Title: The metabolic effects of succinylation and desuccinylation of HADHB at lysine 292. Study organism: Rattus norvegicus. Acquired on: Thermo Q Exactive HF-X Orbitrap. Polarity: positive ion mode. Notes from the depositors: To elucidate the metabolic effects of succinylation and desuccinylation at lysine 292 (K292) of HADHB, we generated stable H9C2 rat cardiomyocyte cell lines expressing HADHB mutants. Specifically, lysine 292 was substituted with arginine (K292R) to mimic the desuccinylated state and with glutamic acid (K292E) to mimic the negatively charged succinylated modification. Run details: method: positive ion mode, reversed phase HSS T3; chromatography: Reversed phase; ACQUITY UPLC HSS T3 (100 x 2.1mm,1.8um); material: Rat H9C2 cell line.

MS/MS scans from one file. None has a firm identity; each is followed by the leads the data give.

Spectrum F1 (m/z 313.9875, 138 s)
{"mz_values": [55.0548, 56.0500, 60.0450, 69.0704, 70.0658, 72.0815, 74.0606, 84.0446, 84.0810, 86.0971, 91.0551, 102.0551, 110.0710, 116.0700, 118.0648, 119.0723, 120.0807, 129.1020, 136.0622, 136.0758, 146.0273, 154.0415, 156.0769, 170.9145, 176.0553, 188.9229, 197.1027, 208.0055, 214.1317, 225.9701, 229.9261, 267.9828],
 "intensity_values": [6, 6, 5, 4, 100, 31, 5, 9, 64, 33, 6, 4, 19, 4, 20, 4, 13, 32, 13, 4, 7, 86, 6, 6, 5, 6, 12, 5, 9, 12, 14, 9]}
Fragments with one fitting formula: 91.0551 C7H7+, 86.0971 C5H12N+, 84.0810 C5H10N+, 84.0446 C4H6NO+, 72.0815 C4H10N+, 70.0658 C4H8N+, 56.0500 C3H6N+, 55.0548 C4H7+. Commonly read as 86.0971 (leucine or isoleucine immonium), 84.0810 (lysine or pipecolate immonium), 70.0658 (proline immonium), though other structures fit.

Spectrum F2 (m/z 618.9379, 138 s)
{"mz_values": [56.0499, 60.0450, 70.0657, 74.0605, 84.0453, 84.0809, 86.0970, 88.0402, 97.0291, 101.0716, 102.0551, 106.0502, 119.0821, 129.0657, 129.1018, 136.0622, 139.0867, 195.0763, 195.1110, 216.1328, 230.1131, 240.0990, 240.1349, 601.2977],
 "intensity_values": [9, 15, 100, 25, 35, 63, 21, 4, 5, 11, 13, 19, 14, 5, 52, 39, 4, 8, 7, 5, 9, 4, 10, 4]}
Fragments with one fitting formula: 136.0622 C5H6N5+, 119.0821 C4H11N2O2+, 106.0502 C3H8NO3+, 102.0551 C4H8NO2+, 101.0716 C4H9N2O+, 97.0291 C5H5O2+, 86.0970 C5H12N+, 84.0809 C5H10N+, 84.0453 C4H6NO+, 74.0605 C3H8NO+, 70.0657 C4H8N+, 60.0450 C2H6NO+, 56.0499 C3H6N+. Commonly read as 136.0622 (protonated adenine), 86.0970 (leucine or isoleucine immonium), 84.0809 (lysine or pipecolate immonium), though other structures fit.

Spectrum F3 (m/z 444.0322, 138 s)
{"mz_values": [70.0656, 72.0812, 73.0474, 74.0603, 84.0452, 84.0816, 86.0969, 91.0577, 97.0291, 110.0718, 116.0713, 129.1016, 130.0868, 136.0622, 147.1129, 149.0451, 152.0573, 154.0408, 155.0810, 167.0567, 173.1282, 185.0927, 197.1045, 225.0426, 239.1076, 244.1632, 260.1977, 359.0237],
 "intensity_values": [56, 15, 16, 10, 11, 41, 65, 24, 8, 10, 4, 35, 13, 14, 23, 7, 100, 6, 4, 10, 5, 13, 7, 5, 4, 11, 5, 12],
 "assignment": ["C4H8N+", "C4H10N+", "", "C3H8NO+", "C4H6NO+", "C5H10N+", "C5H12N+", "", "C5H5O2+", "C5H8N3+", "C5H10NO2+", "", "C6H12NO2+", "C5H6N5+", "", "C5H9O5+", "C5H6N5O+", "", "", "", "", "C8H13N2O3+", "C8H13N4O2+", "C9H10N2O3P+", "", "", "", ""]}
Likely formula C10H15N5O11P2 ([M+H]+, ion C10H16N5O11P2+). Estimated probability 0.82.
Ranked candidates for C10H15N5O11P2 [M+H]+: Guanosine diphosphate, Nc1nc(=O)c2ncn(C3OC(COP(=O)(O)OP(=O)(O)O)C(O)C3O)c2[nH]1 (14%); other (86%)

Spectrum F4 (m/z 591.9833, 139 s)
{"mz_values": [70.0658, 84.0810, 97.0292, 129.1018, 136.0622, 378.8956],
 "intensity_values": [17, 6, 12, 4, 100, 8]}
Fragments with one fitting formula: 136.0622 C5H6N5+, 97.0292 C5H5O2+, 84.0810 C5H10N+, 70.0658 C4H8N+. Commonly read as 136.0622 (protonated adenine), 70.0658 (proline immonium), though other structures fit.

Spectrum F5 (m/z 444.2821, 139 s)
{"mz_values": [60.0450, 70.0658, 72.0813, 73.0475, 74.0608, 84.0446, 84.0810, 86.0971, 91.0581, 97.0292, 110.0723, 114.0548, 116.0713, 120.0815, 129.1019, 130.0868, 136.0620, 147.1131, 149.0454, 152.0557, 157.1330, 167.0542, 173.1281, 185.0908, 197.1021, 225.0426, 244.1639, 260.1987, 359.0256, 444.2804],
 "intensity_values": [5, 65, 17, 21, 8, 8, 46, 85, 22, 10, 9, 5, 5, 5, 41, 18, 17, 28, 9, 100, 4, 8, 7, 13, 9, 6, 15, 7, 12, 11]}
Fragments with one fitting formula: 149.0454 C5H9O5+, 147.1131 C6H15N2O2+, 136.0620 C5H6N5+, 130.0868 C6H12NO2+, 97.0292 C5H5O2+, 86.0971 C5H12N+, 84.0810 C5H10N+, 84.0446 C4H6NO+, 74.0608 C3H8NO+, 72.0813 C4H10N+, 70.0658 C4H8N+. Commonly read as 136.0620 (protonated adenine), 86.0971 (leucine or isoleucine immonium), 84.0810 (lysine or pipecolate immonium), though other structures fit.

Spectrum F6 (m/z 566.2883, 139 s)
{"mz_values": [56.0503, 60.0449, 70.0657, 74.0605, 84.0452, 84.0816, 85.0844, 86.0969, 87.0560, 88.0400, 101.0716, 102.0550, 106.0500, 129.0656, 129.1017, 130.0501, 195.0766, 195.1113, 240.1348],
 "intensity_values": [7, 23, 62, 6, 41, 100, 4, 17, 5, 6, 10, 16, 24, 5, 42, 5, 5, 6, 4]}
Fragments with one fitting formula: 130.0501 C5H8NO3+, 106.0500 C3H8NO3+, 102.0550 C4H8NO2+, 101.0716 C4H9N2O+, 88.0400 C3H6NO2+, 87.0560 C3H7N2O+, 86.0969 C5H12N+, 84.0816 C5H10N+, 84.0452 C4H6NO+, 74.0605 C3H8NO+, 70.0657 C4H8N+, 60.0449 C2H6NO+. Commonly read as 86.0969 (leucine or isoleucine immonium), 84.0816 (lysine or pipecolate immonium), 84.0452 (glutamate or glutamine fragment), though other structures fit.

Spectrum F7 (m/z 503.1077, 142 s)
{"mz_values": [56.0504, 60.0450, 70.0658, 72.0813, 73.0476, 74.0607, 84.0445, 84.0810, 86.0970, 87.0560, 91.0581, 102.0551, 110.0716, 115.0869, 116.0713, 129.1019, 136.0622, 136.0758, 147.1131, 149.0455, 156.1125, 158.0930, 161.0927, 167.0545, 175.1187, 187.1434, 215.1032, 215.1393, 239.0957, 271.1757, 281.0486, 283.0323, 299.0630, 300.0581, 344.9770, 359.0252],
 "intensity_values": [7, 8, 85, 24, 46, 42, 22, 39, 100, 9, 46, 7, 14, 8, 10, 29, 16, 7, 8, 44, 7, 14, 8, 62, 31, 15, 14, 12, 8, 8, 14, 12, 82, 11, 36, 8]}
Fragments with one fitting formula: 161.0927 C6H13N2O3+, 158.0930 C6H12N3O2+, 147.1131 C6H15N2O2+, 136.0622 C5H6N5+, 116.0713 C5H10NO2+, 115.0869 C5H11N2O+, 110.0716 C5H8N3+, 102.0551 C4H8NO2+, 87.0560 C3H7N2O+, 86.0970 C5H12N+, 84.0810 C5H10N+, 84.0445 C4H6NO+, 74.0607 C3H8NO+, 72.0813 C4H10N+, 70.0658 C4H8N+, 60.0450 C2H6NO+. Commonly read as 136.0622 (protonated adenine), 86.0970 (leucine or isoleucine immonium), 84.0810 (lysine or pipecolate immonium), though other structures fit.

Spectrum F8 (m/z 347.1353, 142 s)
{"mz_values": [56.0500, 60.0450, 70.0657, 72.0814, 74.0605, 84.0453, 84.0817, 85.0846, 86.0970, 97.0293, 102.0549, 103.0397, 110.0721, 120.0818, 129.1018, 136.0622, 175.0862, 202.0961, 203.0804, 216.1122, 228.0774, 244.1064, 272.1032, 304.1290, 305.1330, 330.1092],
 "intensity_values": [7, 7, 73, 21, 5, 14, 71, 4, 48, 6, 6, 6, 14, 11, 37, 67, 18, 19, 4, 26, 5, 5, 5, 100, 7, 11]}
Fragments with one fitting formula: 136.0622 C5H6N5+, 120.0818 C8H10N+, 110.0721 C5H8N3+, 103.0397 C4H7O3+, 102.0549 C4H8NO2+, 97.0293 C5H5O2+, 86.0970 C5H12N+, 84.0453 C4H6NO+, 72.0814 C4H10N+, 70.0657 C4H8N+, 60.0450 C2H6NO+, 56.0500 C3H6N+. Commonly read as 136.0622 (protonated adenine), 86.0970 (leucine or isoleucine immonium), 70.0657 (proline immonium), though other structures fit.

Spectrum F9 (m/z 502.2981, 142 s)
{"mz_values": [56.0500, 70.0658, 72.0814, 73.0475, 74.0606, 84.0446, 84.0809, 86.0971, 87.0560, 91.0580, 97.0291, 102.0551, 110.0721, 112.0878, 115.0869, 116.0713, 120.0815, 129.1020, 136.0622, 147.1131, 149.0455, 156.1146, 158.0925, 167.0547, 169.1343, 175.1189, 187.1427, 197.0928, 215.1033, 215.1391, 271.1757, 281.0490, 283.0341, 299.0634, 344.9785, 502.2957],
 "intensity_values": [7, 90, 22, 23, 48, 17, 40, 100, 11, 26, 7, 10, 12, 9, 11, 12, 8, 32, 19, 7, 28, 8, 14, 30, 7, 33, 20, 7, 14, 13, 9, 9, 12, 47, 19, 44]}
Fragments with one fitting formula: 169.1343 C9H17N2O+, 158.0925 C6H12N3O2+, 149.0455 C5H9O5+, 147.1131 C6H15N2O2+, 136.0622 C5H6N5+, 120.0815 C8H10N+, 116.0713 C5H10NO2+, 115.0869 C5H11N2O+, 110.0721 C5H8N3+, 102.0551 C4H8NO2+, 97.0291 C5H5O2+, 87.0560 C3H7N2O+, 86.0971 C5H12N+, 84.0809 C5H10N+, 84.0446 C4H6NO+, 74.0606 C3H8NO+, 72.0814 C4H10N+, 70.0658 C4H8N+, 56.0500 C3H6N+. Commonly read as 136.0622 (protonated adenine), 86.0971 (leucine or isoleucine immonium), 84.0809 (lysine or pipecolate immonium), though other structures fit.

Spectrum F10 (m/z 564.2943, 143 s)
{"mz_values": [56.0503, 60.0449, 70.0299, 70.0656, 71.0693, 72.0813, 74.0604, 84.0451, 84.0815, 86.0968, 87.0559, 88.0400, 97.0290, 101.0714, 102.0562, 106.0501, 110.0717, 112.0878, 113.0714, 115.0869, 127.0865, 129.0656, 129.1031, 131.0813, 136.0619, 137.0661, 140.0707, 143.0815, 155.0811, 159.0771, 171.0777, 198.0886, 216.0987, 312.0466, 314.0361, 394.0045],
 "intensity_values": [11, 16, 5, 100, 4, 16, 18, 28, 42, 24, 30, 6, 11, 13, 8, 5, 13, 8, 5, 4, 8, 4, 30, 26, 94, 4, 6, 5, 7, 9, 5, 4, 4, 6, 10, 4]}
Fragments with one fitting formula: 159.0771 C6H11N2O3+, 129.1031 C6H13N2O+, 110.0717 C5H8N3+, 101.0714 C4H9N2O+, 97.0290 C5H5O2+, 88.0400 C3H6NO2+, 87.0559 C3H7N2O+, 86.0968 C5H12N+, 84.0815 C5H10N+, 84.0451 C4H6NO+, 74.0604 C3H8NO+, 72.0813 C4H10N+, 70.0656 C4H8N+, 60.0449 C2H6NO+. Commonly read as 86.0968 (leucine or isoleucine immonium), 84.0815 (lysine or pipecolate immonium), 84.0451 (glutamate or glutamine fragment), though other structures fit.

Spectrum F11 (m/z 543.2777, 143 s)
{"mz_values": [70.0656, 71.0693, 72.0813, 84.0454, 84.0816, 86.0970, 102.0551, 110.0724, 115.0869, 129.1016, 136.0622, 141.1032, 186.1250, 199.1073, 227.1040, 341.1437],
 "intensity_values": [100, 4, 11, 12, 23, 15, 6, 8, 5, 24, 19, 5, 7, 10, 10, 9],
 "assignment": ["C4H8N+", "", "C4H10N+", "C4H6NO+", "C5H10N+", "C5H12N+", "C4H8NO2+", "C5H8N3+", "C5H11N2O+", "", "C5H6N5+", "C7H13N2O+", "C8H16N3O2+", "C7H13N5O2+•", "", "C9H21N6O8+"]}
Tentative composition C23H39N6O9+. This spectrum alone may not be enough to confirm it. Estimated probability 0.62.

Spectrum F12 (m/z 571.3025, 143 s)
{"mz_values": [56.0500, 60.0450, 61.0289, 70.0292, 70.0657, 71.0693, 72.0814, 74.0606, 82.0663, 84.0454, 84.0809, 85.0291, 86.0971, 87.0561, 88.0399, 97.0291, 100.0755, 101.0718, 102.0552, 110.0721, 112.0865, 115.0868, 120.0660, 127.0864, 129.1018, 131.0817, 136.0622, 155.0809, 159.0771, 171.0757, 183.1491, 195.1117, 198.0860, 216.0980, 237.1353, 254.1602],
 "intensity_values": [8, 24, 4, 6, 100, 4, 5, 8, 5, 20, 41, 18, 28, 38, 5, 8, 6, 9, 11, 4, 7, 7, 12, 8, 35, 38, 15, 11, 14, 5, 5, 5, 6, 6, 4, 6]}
Fragments with one fitting formula: 159.0771 C6H11N2O3+, 136.0622 C5H6N5+, 131.0817 C5H11N2O2+, 120.0660 C4H10NO3+, 115.0868 C5H11N2O+, 102.0552 C4H8NO2+, 101.0718 C4H9N2O+, 97.0291 C5H5O2+, 88.0399 C3H6NO2+, 87.0561 C3H7N2O+, 86.0971 C5H12N+, 85.0291 C4H5O2+, 84.0809 C5H10N+, 74.0606 C3H8NO+, 70.0657 C4H8N+, 70.0292 C3H4NO+, 60.0450 C2H6NO+, 56.0500 C3H6N+. Commonly read as 136.0622 (protonated adenine), 86.0971 (leucine or isoleucine immonium), 84.0809 (lysine or pipecolate immonium), though other structures fit.

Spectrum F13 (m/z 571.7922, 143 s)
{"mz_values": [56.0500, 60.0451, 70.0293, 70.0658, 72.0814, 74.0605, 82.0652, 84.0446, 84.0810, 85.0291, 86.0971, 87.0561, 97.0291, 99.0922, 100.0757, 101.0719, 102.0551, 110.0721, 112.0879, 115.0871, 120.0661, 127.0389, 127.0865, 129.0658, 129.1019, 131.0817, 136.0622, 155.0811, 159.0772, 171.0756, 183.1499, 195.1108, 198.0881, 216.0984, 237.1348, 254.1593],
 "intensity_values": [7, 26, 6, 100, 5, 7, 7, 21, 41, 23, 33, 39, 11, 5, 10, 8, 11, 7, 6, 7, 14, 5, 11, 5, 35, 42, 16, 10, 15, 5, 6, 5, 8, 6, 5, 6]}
Fragments with one fitting formula: 159.0772 C6H11N2O3+, 136.0622 C5H6N5+, 131.0817 C5H11N2O2+, 120.0661 C4H10NO3+, 115.0871 C5H11N2O+, 110.0721 C5H8N3+, 102.0551 C4H8NO2+, 101.0719 C4H9N2O+, 100.0757 C5H10NO+, 99.0922 C5H11N2+, 97.0291 C5H5O2+, 87.0561 C3H7N2O+, 86.0971 C5H12N+, 85.0291 C4H5O2+, 84.0810 C5H10N+, 84.0446 C4H6NO+, 82.0652 C5H8N+, 74.0605 C3H8NO+, 70.0658 C4H8N+, 70.0293 C3H4NO+, 60.0451 C2H6NO+, 56.0500 C3H6N+. Commonly read as 136.0622 (protonated adenine), 86.0971 (leucine or isoleucine immonium), 84.0810 (lysine or pipecolate immonium), though other structures fit.

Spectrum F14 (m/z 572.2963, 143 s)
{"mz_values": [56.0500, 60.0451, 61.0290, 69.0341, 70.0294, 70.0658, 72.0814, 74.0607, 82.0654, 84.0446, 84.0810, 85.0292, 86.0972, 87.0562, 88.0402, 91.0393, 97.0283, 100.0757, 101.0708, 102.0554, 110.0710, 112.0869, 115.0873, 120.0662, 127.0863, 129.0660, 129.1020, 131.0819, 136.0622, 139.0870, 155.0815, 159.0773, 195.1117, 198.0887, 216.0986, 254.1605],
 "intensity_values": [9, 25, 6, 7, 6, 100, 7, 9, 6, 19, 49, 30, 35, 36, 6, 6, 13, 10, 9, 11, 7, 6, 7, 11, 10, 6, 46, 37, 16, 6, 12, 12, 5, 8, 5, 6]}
Fragments with one fitting formula: 159.0773 C6H11N2O3+, 139.0870 C7H11N2O+, 136.0622 C5H6N5+, 131.0819 C5H11N2O2+, 129.0660 C5H9N2O2+, 120.0662 C4H10NO3+, 115.0873 C5H11N2O+, 112.0869 C5H10N3+, 102.0554 C4H8NO2+, 101.0708 C4H9N2O+, 100.0757 C5H10NO+, 91.0393 C3H7O3+, 88.0402 C3H6NO2+, 87.0562 C3H7N2O+, 86.0972 C5H12N+, 85.0292 C4H5O2+, 84.0810 C5H10N+, 84.0446 C4H6NO+, 82.0654 C5H8N+, 74.0607 C3H8NO+, 72.0814 C4H10N+, 70.0658 C4H8N+, 70.0294 C3H4NO+, 69.0341 C4H5O+, 61.0290 C2H5O2+, 60.0451 C2H6NO+, 56.0500 C3H6N+. Commonly read as 136.0622 (protonated adenine), 86.0972 (leucine or isoleucine immonium), 84.0810 (lysine or pipecolate immonium), though other structures fit.

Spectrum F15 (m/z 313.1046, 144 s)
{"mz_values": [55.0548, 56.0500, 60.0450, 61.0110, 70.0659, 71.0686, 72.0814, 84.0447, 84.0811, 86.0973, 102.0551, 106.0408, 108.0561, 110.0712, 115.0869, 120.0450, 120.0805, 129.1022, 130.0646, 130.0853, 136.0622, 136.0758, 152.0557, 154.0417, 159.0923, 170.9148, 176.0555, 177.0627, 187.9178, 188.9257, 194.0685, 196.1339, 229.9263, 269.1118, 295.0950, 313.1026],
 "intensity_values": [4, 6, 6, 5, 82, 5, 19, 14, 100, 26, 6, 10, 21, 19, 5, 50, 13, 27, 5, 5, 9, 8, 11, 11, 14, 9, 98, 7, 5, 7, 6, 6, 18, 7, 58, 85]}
Precursor loses H2O to 295.0950. Fragments with one fitting formula: 159.0923 C10H11N2+, 136.0622 C5H6N5+, 115.0869 C5H11N2O+, 110.0712 C5H8N3+, 108.0561 C5H6N3+, 106.0408 C5H4N3+, 102.0551 C4H8NO2+, 86.0973 C5H12N+, 84.0811 C5H10N+, 84.0447 C4H6NO+, 72.0814 C4H10N+, 70.0659 C4H8N+, 60.0450 C2H6NO+, 56.0500 C3H6N+. Commonly read as 110.0712 (histidine immonium), 86.0973 (leucine or isoleucine immonium), 84.0811 (lysine or pipecolate immonium), though other structures fit.

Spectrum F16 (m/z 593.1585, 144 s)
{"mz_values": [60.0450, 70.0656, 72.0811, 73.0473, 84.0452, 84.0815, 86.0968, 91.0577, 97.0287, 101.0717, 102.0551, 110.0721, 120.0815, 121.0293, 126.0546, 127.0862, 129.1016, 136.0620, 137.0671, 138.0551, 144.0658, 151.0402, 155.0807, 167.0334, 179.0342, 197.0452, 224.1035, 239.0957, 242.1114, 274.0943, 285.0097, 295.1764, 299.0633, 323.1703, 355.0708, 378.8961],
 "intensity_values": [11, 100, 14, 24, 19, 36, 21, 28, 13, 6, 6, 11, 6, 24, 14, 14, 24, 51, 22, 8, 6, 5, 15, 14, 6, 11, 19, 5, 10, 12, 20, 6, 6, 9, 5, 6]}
Fragments with one fitting formula: 144.0658 C6H10NO3+, 136.0620 C5H6N5+, 120.0815 C8H10N+, 110.0721 C5H8N3+, 102.0551 C4H8NO2+, 101.0717 C4H9N2O+, 97.0287 C5H5O2+, 86.0968 C5H12N+, 84.0815 C5H10N+, 84.0452 C4H6NO+, 72.0811 C4H10N+, 70.0656 C4H8N+, 60.0450 C2H6NO+. Commonly read as 136.0620 (protonated adenine), 86.0968 (leucine or isoleucine immonium), 84.0815 (lysine or pipecolate immonium), though other structures fit.
